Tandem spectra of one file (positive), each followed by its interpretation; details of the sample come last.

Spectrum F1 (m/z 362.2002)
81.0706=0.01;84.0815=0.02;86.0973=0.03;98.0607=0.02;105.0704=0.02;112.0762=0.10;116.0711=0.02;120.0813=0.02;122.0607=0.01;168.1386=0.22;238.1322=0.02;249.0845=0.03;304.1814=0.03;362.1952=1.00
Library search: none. Tentative formulas, best first: C17H32NO5S+, score 0.44. Small ions: 168.1386 C10H18NO+, 122.0607 C7H8NO+, 120.0813 C8H10N+, 116.0711 C5H10NO2+, 112.0762 C6H10NO+, 105.0704 C8H9+, 98.0607 C5H8NO+, 86.0973 C5H12N+, 84.0815 C5H10N+, 81.0706 C6H9+. Eluted at 4.1 min.

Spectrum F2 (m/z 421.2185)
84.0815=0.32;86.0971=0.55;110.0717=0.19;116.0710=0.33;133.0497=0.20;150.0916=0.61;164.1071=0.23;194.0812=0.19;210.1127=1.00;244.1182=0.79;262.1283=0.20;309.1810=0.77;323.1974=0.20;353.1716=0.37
Ion C18H33N2O9+, likely [M+H]+ of C18H32N2O9; structure open. Eluted at 3.3 min.
Annotated peaks: 84.0815 = C5H10N+; 86.0971 = C5H12N+; 116.0710 = C5H10NO2+; 133.0497 = C5H9O4+; 150.0916 = C9H12NO+; 164.1071 = C10H14NO+; 194.0812 = C10H12NO3+; 210.1127 = C11H16NO3+; 244.1182 = C11H18NO5+; 262.1283 = C11H20NO6+; 309.1810 = C16H25N2O4+; 323.1974 = C17H27N2O4+ (CH6O5 lost); 353.1716 = C17H25N2O6+ (CH8O3 lost)

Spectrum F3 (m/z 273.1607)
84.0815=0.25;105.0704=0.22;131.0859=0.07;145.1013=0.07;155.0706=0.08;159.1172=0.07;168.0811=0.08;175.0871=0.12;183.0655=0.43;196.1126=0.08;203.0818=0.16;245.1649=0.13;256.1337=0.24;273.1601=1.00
Ion formula probably C16H21N2O2+. This scan alone may not settle the call. Eluted at 4.4 min.
Annotated peaks: 84.0815 = C5H10N+; 105.0704 = C8H9+; 131.0859 = C10H11+; 145.1013 = C11H13+; 159.1172 = C12H15+; 168.0811 = C12H10N+; 175.0871 = C10H11N2O+ (C6H10O lost); 196.1126 = C14H14N+ (C2H7NO2 lost); 203.0818 = C11H11N2O2+ (C5H10 lost); 245.1649 = C15H21N2O+ (CO lost); 256.1337 = C16H18NO2+ (NH3 lost); 273.1601 = C16H21N2O2+ precursor

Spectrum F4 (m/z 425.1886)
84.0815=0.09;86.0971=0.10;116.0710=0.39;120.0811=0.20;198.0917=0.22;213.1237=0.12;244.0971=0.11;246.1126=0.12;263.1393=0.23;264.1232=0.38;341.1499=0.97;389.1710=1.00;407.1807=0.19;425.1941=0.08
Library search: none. No confident formula. Small ions: 120.0811 C8H10N+, 116.0710 C5H10NO2+, 86.0971 C5H12N+, 84.0815 C5H10N+. Commonly read as 120.0811 (phenylalanine immonium), though other structures fit. Eluted at 3.2 min.

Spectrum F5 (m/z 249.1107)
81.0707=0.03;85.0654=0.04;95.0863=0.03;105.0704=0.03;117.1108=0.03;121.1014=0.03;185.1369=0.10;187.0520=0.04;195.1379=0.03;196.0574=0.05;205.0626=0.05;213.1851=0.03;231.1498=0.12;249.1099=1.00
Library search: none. No confident formula. Small ions: 121.1014 C9H13+, 105.0704 C8H9+, 95.0863 C7H11+, 85.0654 C5H9O+, 81.0707 C6H9+. Eluted at 3.6 min.

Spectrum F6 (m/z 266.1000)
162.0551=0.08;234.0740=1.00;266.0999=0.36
Ion formula probably C11H17NNaO5+. Eluted at 3.3 min.
Annotated peaks: 162.0551 = C9H8NO2+; 234.0740 = C10H13NNaO4+ (CH4O lost); 266.0999 = C11H17NNaO5+ precursor

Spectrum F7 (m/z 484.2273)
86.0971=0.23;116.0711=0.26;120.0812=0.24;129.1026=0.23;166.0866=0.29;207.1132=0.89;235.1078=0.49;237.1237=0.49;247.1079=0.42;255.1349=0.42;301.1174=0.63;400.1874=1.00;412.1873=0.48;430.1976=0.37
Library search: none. Tentative formulas, best first: C22H34N3O9+, score 0.16. Mass differences fit 3 H2O to 430.1976. Small ions: 129.1026 C6H13N2O+, 120.0812 C8H10N+, 116.0711 C5H10NO2+, 86.0971 C5H12N+. Commonly read as 120.0812 (phenylalanine immonium), 86.0971 (leucine or isoleucine immonium), though other structures fit. Eluted at 3.4 min.

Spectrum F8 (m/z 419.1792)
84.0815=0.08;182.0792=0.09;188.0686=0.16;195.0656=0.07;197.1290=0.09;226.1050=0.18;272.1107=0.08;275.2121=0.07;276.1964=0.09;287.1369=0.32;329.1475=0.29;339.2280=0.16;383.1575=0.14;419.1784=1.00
Ion C19H28N2NaO7+, likely [M+Na]+ of C19H28N2O7; structure open. This ion alone may not settle the call. Eluted at 4.0 min.
Annotated peaks: 84.0815 = C5H10N+; 182.0792 = C7H13NNaO3+; 188.0686 = C9H11NNaO2+; 195.0656 = C10H11O4+; 197.1290 = C10H17N2O2+; 226.1050 = C9H17NNaO4+; 272.1107 = C10H19NNaO6+; 276.1964 = C17H26NO2+; 287.1369 = C14H20N2NaO3+; 329.1475 = C16H22N2NaO4+ (C3H6O3 lost); 419.1784 = C19H28N2NaO7+ precursor

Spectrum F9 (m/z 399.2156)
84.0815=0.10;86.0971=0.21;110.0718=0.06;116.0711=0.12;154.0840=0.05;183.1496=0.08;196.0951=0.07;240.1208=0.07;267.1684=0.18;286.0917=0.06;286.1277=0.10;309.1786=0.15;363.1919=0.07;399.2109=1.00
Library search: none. No confident formula. Small ions: 116.0711 C5H10NO2+, 86.0971 C5H12N+, 84.0815 C5H10N+. Commonly read as 86.0971 (leucine or isoleucine immonium), 84.0815 (lysine or pipecolate immonium), though other structures fit. Eluted at 3.4 min.

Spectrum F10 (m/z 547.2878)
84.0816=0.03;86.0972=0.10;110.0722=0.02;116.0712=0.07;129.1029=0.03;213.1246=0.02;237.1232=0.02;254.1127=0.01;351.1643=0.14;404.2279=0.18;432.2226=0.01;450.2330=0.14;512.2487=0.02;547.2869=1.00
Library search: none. Tentative formulas, best first: C25H43N2O11+, score 0.10. Small ions: 129.1029 C6H13N2O+, 116.0712 C5H10NO2+, 86.0972 C5H12N+, 84.0816 C5H10N+. Commonly read as 86.0972 (leucine or isoleucine immonium), 84.0816 (lysine or pipecolate immonium), though other structures fit. Eluted at 3.6 min.

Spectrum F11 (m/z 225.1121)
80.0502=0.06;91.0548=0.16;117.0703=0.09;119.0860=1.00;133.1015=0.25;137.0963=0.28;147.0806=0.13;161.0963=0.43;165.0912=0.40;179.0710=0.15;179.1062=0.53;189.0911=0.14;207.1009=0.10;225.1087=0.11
Ion C12H17O4+, likely [M+H]+ of C12H16O4; structure open. Eluted at 3.8 min.
Annotated peaks: 91.0548 = C7H7+; 117.0703 = C9H9+; 119.0860 = C9H11+; 133.1015 = C10H13+ (C2H4O4 lost); 137.0963 = C9H13O+ (C3H4O3 lost); 147.0806 = C10H11O+ (C2H6O3 lost); 161.0963 = C11H13O+ (CH2O2 + H2O lost); 165.0912 = C10H13O2+ (C2H4O2 lost); 179.0710 = C10H11O3+ (C2H6O lost); 179.1062 = C11H15O2+ (CH2O2 lost); 189.0911 = C12H13O2+ (2 H2O lost)

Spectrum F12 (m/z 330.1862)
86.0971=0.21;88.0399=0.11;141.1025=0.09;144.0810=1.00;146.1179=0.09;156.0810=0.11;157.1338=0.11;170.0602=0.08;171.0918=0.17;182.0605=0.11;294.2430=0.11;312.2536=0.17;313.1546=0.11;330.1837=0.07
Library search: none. No confident formula. Small ions: 157.1338 C8H17N2O+, 156.0810 C11H10N+, 146.1179 C7H16NO2+, 144.0810 C10H10N+, 141.1025 C7H13N2O+, 88.0399 C3H6NO2+, 86.0971 C5H12N+. Commonly read as 86.0971 (leucine or isoleucine immonium), though other structures fit. Eluted at 4.6 min.

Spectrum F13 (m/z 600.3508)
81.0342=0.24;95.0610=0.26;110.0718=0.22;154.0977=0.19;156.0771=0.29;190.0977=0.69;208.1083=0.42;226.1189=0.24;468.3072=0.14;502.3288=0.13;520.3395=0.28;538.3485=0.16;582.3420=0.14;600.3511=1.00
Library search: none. Tentative formulas, best first: C29H50N3O10+, score 0.54; C28H51N5O7P+, score 0.11. Top candidate: [M+H]+ of C29H49N3O10. Assuming C29H50N3O10+: peaks explained: 582.3420 C29H48N3O9+, 538.3485 C28H48N3O7+, 520.3395 C28H46N3O6+, 502.3288 C28H44N3O5+, 468.3072 C24H42N3O6+, 226.1189 C10H16N3O3+, 208.1083 C10H14N3O2+, 190.0977 C10H12N3O+, 156.0771 C6H10N3O2+, 154.0977 C7H12N3O+, 110.0718 C5H8N3+, 95.0610 C5H7N2+, 81.0342 C5H5O+. Mass differences fit H2O to 582.3420. Eluted at 5.2 min.

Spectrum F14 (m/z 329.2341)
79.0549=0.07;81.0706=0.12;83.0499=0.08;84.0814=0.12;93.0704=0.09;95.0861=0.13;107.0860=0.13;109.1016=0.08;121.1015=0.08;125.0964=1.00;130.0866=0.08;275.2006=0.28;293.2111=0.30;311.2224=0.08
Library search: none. Tentative formulas, best first: C19H29N4O+, score 0.36. Small ions: 125.0964 C8H13O+, 121.1015 C9H13+, 109.1016 C8H13+, 107.0860 C8H11+, 95.0861 C7H11+, 93.0704 C7H9+, 84.0814 C5H10N+, 83.0499 C5H7O+, 81.0706 C6H9+, 79.0549 C6H7+. Eluted at 5.1 min.

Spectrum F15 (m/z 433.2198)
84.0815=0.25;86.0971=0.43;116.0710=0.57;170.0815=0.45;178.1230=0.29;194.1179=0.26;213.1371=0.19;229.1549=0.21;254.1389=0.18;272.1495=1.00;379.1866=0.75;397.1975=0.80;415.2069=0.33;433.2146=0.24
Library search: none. Tentative formulas, best first: C19H33N2O9+, score 0.36. Small ions: 170.0815 C8H12NO3+, 116.0710 C5H10NO2+, 86.0971 C5H12N+, 84.0815 C5H10N+. Commonly read as 86.0971 (leucine or isoleucine immonium), 84.0815 (lysine or pipecolate immonium), though other structures fit. Eluted at 3.4 min.

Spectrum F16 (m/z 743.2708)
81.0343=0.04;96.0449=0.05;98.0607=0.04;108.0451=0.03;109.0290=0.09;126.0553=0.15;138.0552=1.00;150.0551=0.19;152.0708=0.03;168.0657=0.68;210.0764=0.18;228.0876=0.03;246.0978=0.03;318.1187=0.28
Ion formula probably C29H47N2O20+. Likely class: Organooxygen compounds. Eluted at 3.2 min.
Annotated peaks: 81.0343 = C5H5O+; 96.0449 = C5H6NO+; 98.0607 = C5H8NO+; 109.0290 = C6H5O2+; 126.0553 = C6H8NO2+; 138.0552 = C7H8NO2+; 150.0551 = C8H8NO2+; 168.0657 = C8H10NO3+; 210.0764 = C10H12NO4+; 318.1187 = C13H20NO8+

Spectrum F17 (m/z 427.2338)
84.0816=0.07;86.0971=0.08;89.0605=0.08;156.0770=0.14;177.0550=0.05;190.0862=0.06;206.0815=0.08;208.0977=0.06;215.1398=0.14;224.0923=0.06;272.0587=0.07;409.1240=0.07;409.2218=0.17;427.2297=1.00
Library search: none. No confident formula. Small ions: 156.0770 C6H10N3O2+, 89.0605 C4H9O2+, 86.0971 C5H12N+, 84.0816 C5H10N+. Commonly read as 89.0605 (polyethylene glycol unit), 86.0971 (leucine or isoleucine immonium), 84.0816 (lysine or pipecolate immonium), though other structures fit. Eluted at 4.8 min.

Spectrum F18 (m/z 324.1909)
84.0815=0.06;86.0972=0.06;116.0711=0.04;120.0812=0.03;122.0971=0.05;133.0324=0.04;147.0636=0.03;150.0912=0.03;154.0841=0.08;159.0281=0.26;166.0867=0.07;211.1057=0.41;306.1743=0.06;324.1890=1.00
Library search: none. No confident formula. Small ions: 122.0971 C8H12N+, 120.0812 C8H10N+, 116.0711 C5H10NO2+, 86.0972 C5H12N+, 84.0815 C5H10N+. Commonly read as 84.0815 (lysine or pipecolate immonium), though other structures fit. Eluted at 3.8 min.

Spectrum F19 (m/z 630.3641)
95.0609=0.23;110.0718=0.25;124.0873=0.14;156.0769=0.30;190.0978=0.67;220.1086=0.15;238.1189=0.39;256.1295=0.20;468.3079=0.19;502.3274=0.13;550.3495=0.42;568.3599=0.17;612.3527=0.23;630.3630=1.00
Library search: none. No confident formula. Mass differences fit H2O to 612.3527. Small ions: 156.0769 C6H10N3O2+, 124.0873 C6H10N3+, 95.0609 C5H7N2+. Eluted at 5.2 min.

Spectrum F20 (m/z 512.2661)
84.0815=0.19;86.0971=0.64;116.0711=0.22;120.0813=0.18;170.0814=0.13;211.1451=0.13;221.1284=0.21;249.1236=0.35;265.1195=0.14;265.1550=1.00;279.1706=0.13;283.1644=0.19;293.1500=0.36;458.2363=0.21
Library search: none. No confident formula. Mass differences fit 3 H2O to 458.2363. Small ions: 170.0814 C8H12NO3+, 120.0813 C8H10N+, 116.0711 C5H10NO2+, 86.0971 C5H12N+, 84.0815 C5H10N+. Commonly read as 120.0813 (phenylalanine immonium), 86.0971 (leucine or isoleucine immonium), 84.0815 (lysine or pipecolate immonium), though other structures fit. Eluted at 3.7 min.

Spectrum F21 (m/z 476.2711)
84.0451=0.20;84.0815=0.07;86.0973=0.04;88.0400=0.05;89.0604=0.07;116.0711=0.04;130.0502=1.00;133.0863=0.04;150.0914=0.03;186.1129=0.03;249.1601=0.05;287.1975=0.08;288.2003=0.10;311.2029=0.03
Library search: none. No confident formula. Small ions: 130.0502 C5H8NO3+, 89.0604 C4H9O2+, 84.0815 C5H10N+, 84.0451 C4H6NO+. Commonly read as 84.0451 (glutamate or glutamine fragment), though other structures fit. Eluted at 4.5 min.

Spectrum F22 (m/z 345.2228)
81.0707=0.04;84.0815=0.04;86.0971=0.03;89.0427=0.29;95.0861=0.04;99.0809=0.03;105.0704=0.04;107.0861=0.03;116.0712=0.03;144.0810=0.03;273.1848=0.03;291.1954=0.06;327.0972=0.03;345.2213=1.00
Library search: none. No confident formula. Small ions: 144.0810 C10H10N+, 116.0712 C5H10NO2+, 107.0861 C8H11+, 105.0704 C8H9+, 99.0809 C6H11O+, 95.0861 C7H11+, 86.0971 C5H12N+, 84.0815 C5H10N+, 81.0707 C6H9+. Eluted at 4.4 min.

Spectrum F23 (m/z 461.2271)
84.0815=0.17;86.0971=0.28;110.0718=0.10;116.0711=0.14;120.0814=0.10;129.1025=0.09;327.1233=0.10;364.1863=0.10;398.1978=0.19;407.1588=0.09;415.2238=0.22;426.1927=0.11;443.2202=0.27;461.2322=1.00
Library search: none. Tentative formulas, best first: C24H33N2O7+, score 0.57. Top candidate: [M+H]+ of C24H32N2O7. Assuming C24H33N2O7+: main product ions: 443.2202 C24H31N2O6+, 426.1927 C24H28NO6+, 415.2238 C23H31N2O5+, 398.1978 C23H28NO5+, 327.1233 C19H19O5+, 129.1025 C6H13N2O+, 120.0814 C8H10N+, 116.0711 C5H10NO2+, 86.0971 C5H12N+, 84.0815 C5H10N+. Eluted at 4.0 min.

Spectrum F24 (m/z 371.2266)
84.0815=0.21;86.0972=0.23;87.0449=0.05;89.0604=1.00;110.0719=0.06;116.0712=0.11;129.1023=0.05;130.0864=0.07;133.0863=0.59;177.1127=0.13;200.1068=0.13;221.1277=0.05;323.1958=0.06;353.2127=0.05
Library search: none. No confident formula. Small ions: 133.0863 C6H13O3+, 130.0864 C6H12NO2+, 116.0712 C5H10NO2+, 89.0604 C4H9O2+, 87.0449 C4H7O2+, 86.0972 C5H12N+, 84.0815 C5H10N+. Commonly read as 133.0863 (polyethylene glycol unit), 89.0604 (polyethylene glycol unit), 86.0972 (leucine or isoleucine immonium), though other structures fit. Eluted at 3.4 min.

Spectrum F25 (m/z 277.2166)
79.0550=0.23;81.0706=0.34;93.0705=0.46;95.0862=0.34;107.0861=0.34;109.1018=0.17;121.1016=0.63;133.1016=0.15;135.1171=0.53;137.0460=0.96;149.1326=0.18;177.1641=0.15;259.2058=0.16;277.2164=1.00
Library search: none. No confident formula. Mass differences fit H2O to 259.2058. Small ions: 149.1326 C11H17+, 135.1171 C10H15+, 133.1016 C10H13+, 121.1016 C9H13+, 109.1018 C8H13+, 107.0861 C8H11+, 95.0862 C7H11+, 93.0705 C7H9+, 81.0706 C6H9+, 79.0550 C6H7+. Eluted at 5.1 min.

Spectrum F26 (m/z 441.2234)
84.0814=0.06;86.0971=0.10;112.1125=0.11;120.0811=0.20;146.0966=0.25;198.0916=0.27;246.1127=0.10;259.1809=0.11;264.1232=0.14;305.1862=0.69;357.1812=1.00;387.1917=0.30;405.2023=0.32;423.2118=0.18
Ion C21H33N2O8+, likely [M+H]+ of C21H32N2O8; structure open. Likely class: Carboxylic acids and derivatives. Eluted at 3.9 min.
Annotated peaks: 84.0814 = C5H10N+; 86.0971 = C5H12N+; 112.1125 = C7H14N+; 120.0811 = C8H10N+; 146.0966 = C10H12N+; 198.0916 = C13H12NO+; 246.1127 = C14H16NO3+; 259.1809 = C16H23N2O+; 264.1232 = C14H18NO4+; 305.1862 = C17H25N2O3+; 357.1812 = C20H25N2O4+ (CH8O4 lost); 387.1917 = C21H27N2O5+ (3 H2O lost); 405.2023 = C21H29N2O6+ (2 H2O lost); 423.2118 = C21H31N2O7+ (H2O lost)

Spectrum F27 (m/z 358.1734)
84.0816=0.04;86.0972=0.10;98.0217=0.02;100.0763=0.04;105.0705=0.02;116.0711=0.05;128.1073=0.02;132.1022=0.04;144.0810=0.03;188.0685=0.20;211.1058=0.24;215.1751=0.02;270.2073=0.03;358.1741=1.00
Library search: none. No confident formula. Small ions: 144.0810 C10H10N+, 132.1022 C6H14NO2+, 128.1073 C7H14NO+, 116.0711 C5H10NO2+, 105.0705 C8H9+, 100.0763 C5H10NO+, 86.0972 C5H12N+, 84.0816 C5H10N+. Commonly read as 86.0972 (leucine or isoleucine immonium), 84.0816 (lysine or pipecolate immonium), though other structures fit. Eluted at 4.1 min.

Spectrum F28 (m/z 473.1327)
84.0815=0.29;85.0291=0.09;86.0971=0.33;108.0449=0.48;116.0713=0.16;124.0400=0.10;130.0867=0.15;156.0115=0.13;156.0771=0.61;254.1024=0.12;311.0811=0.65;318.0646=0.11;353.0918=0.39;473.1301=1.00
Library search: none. No confident formula. Mass differences fit C6H10O5 to 311.0811. Small ions: 156.0771 C6H10N3O2+, 130.0867 C6H12NO2+, 124.0400 C6H6NO2+, 116.0713 C5H10NO2+, 108.0449 C6H6NO+, 86.0971 C5H12N+, 85.0291 C4H5O2+, 84.0815 C5H10N+. Commonly read as 86.0971 (leucine or isoleucine immonium), 84.0815 (lysine or pipecolate immonium), though other structures fit. Eluted at 4.1 min.

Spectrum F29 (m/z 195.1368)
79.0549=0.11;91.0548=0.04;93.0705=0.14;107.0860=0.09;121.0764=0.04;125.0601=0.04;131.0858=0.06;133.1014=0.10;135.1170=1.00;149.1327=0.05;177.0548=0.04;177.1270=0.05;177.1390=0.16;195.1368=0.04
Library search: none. No confident formula. Small ions: 135.1170 C10H15+, 133.1014 C10H13+, 107.0860 C8H11+, 93.0705 C7H9+, 79.0549 C6H7+. Eluted at 3.7 min.

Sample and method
Species: Mus musculus
Instrument: Q Exactive
Study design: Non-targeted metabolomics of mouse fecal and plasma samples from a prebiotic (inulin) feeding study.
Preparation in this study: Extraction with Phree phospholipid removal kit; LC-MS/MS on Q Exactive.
Sample metadata: material: feces; treatment: inulin prebiotic; extract: Phree phospholipid removal kit
Study: Plasma and Fecal Samples
